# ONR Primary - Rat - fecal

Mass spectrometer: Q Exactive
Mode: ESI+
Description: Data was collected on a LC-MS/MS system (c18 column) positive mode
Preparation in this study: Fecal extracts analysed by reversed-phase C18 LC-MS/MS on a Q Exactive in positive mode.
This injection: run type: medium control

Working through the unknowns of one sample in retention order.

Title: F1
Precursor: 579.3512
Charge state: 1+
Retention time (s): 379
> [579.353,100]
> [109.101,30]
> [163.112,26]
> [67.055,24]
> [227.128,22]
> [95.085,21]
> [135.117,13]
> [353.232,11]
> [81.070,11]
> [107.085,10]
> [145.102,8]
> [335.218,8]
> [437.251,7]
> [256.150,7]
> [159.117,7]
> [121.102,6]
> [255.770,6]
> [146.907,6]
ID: Fragments with one fitting formula: 163.112 C11H15O+, 135.117 C10H15+, 109.101 C8H13+, 107.085 C8H11+, 95.085 C7H11+, 81.070 C6H9+, 67.055 C5H7+.

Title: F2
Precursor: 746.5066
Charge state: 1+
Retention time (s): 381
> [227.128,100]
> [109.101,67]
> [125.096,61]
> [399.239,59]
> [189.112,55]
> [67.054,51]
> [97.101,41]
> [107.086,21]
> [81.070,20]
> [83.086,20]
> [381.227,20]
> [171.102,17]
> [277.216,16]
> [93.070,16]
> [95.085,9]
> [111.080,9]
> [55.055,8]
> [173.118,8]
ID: Fragments with one fitting formula: 173.118 C9H17O3+, 171.102 C9H15O3+, 125.096 C8H13O+, 111.080 C7H11O+, 109.101 C8H13+, 107.086 C8H11+, 97.101 C7H13+, 95.085 C7H11+, 93.070 C7H9+, 83.086 C6H11+, 81.070 C6H9+, 67.054 C5H7+, 55.055 C4H7+.

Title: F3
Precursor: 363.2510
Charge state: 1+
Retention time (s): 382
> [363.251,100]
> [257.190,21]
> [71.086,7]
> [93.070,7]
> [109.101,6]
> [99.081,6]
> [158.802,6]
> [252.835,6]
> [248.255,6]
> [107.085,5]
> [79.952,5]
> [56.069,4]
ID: Formula candidates: C22H35O4+ (score 0.33, explains 60%). Fragments with one fitting formula: 109.101 C8H13+, 107.085 C8H11+, 99.081 C6H11O+, 93.070 C7H9+, 71.086 C5H11+.

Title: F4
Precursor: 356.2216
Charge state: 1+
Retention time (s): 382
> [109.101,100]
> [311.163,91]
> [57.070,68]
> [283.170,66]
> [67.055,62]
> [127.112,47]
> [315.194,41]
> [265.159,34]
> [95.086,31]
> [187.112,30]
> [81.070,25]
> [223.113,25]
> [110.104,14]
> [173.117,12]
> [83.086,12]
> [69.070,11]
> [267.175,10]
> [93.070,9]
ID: Neutral losses: C2H7N to 311.163, C3H9NO2 to 265.159. Fragments with one fitting formula: 173.117 C9H17O3+, 127.112 C8H15O+, 109.101 C8H13+, 95.086 C7H11+, 93.070 C7H9+, 83.086 C6H11+, 81.070 C6H9+, 69.070 C5H9+, 67.055 C5H7+.

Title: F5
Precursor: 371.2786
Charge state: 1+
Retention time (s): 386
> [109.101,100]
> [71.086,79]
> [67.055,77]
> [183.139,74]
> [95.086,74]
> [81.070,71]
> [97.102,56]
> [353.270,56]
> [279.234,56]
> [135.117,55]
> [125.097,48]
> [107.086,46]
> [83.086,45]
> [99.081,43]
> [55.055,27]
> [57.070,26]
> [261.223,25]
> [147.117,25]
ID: Tentatively the lipid MG 18:2;O (C21H38O5, [M+H]+). Confidence 0.53.
Annotated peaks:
  55.055 C4H7+
  57.070 C4H9+
  67.055 C5H7+
  71.086 C5H11+
  81.070 C6H9+
  83.086 C6H11+
  95.086 C7H11+
  97.102 C7H13+
  99.081 C6H11O+
  107.086 C8H11+
  109.101 C8H13+
  125.097 C8H13O+
  135.117 C10H15+
  147.117 C11H15+
  183.139 C11H19O2+ (loss of C10H20O3)

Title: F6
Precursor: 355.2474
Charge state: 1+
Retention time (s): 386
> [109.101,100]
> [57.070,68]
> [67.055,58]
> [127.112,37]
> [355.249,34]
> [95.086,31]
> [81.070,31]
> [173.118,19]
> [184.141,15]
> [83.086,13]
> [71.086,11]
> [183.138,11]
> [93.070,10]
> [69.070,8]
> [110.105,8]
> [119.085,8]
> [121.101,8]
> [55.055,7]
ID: Ion formula probably C20H35O5+. Confidence 0.51.
Annotated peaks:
  55.055 C4H7+
  57.070 C4H9+
  67.055 C5H7+
  69.070 C5H9+
  71.086 C5H11+
  81.070 C6H9+
  83.086 C6H11+
  93.070 C7H9+
  95.086 C7H11+
  109.101 C8H13+
  119.085 C9H11+
  121.101 C9H13+
  127.112 C8H15O+
  173.118 C9H17O3+ (loss of C11H18O2)
  183.138 C11H19O2+ (loss of C9H16O3)
  355.249 C20H35O5+ (precursor)

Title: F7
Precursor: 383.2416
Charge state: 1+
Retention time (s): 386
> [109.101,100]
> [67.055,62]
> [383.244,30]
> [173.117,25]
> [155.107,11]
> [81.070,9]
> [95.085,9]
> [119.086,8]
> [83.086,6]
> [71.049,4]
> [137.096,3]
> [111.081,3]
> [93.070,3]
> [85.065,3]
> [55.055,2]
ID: Formula candidates: C21H35O6+ (score 0.83, explains 90%). Assuming C21H35O6+: peaks explained: 173.117 C9H17O3+, 155.107 C9H15O2+, 119.086 C9H11+, 109.101 C8H13+, 95.085 C7H11+, 83.086 C6H11+, 81.070 C6H9+, 67.055 C5H7+.

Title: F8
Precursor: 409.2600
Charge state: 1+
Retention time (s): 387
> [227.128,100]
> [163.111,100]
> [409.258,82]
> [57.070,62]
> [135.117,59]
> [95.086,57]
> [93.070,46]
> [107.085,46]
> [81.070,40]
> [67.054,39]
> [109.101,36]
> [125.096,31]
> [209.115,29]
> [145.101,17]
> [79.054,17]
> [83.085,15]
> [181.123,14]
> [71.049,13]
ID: Fragments with one fitting formula: 163.111 C11H15O+, 145.101 C11H13+, 135.117 C10H15+, 125.096 C8H13O+, 109.101 C8H13+, 107.085 C8H11+, 95.086 C7H11+, 93.070 C7H9+, 83.085 C6H11+, 81.070 C6H9+, 79.054 C6H7+, 71.049 C4H7O+, 67.054 C5H7+, 57.070 C4H9+.

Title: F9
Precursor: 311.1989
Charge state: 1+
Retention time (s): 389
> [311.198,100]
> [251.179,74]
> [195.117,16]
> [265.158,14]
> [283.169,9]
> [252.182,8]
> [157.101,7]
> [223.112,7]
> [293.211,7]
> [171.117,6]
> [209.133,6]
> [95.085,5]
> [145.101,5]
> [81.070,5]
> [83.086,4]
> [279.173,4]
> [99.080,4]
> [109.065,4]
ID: Formula candidates: C21H27O2+ (score 0.35, explains 87%). Neutral losses: C2H6O to 265.158, C2H4O2 to 251.179. Fragments with one fitting formula: 171.117 C13H15+, 157.101 C12H13+, 145.101 C11H13+, 109.065 C7H9O+, 99.080 C6H11O+, 95.085 C7H11+, 83.086 C6H11+, 81.070 C6H9+.

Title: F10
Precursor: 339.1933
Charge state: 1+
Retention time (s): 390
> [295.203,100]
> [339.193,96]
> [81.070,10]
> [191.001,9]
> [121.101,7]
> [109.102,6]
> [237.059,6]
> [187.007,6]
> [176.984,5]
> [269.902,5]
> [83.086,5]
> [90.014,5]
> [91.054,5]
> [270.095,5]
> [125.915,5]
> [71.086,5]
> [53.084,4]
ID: Likely formula C20H28O3 ([M+Na]+, ion C20H28NaO3+). A better scan would help confirm this. Confidence 0.73.
Annotated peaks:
  71.086 C5H11+
  81.070 C6H9+
  83.086 C6H11+
  91.054 C7H7+
  109.102 C8H13+
  121.101 C9H13+
  295.203 C19H28NaO+ (loss of CO2)
  339.193 C20H28NaO3+ (precursor)

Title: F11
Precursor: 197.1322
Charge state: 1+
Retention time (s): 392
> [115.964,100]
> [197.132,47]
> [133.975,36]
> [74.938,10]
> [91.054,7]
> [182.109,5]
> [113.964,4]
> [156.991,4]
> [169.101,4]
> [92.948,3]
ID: Ion formula probably C15H17+. This spectrum alone may not be enough to confirm it. Much of the strong signal is not assigned to this ion.

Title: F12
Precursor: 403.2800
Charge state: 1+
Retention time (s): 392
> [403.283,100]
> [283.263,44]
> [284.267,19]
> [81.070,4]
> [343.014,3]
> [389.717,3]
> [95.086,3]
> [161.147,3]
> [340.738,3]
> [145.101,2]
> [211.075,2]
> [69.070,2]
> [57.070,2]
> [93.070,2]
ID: Ion formula probably C23H40NaO4+. Confidence 0.60.
Annotated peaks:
  57.070 C4H9+
  69.070 C5H9+
  81.070 C6H9+
  93.070 C7H9+
  95.086 C7H11+
  145.101 C11H13+
  283.263 C18H35O2+ (loss of C5H5NaO2)
  403.283 C23H40NaO4+ (precursor)

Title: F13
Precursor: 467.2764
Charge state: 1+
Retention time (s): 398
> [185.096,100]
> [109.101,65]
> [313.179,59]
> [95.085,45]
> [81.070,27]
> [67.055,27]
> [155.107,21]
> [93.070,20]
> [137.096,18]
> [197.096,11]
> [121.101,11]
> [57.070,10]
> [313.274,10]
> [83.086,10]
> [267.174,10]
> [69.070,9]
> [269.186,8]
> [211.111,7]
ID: Ion formula probably C29H39O5+. Confidence 0.52.
Annotated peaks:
  57.070 C4H9+
  67.055 C5H7+
  69.070 C5H9+
  81.070 C6H9+
  83.086 C6H11+
  93.070 C7H9+
  95.085 C7H11+
  109.101 C8H13+
  121.101 C9H13+
  137.096 C9H13O+
  155.107 C9H15O2+
  185.096 C13H13O+
  197.096 C14H13O+
  211.111 C15H15O+
  267.174 C19H23O+
  313.179 C20H25O3+ (loss of C9H14O2)

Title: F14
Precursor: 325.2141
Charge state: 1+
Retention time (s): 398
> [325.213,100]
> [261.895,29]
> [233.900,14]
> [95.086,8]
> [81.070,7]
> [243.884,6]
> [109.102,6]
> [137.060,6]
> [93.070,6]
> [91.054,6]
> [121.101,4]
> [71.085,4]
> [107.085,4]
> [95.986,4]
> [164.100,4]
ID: Fragments with one fitting formula: 121.101 C9H13+, 109.102 C8H13+, 107.085 C8H11+, 95.086 C7H11+, 93.070 C7H9+, 91.054 C7H7+, 81.070 C6H9+, 71.085 C5H11+.

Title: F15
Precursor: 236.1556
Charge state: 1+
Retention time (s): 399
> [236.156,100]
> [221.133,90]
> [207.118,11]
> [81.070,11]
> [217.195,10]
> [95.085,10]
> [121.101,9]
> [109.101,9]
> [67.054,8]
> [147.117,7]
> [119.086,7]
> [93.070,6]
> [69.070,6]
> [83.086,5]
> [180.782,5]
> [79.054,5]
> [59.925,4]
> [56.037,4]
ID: No confident match or formula.
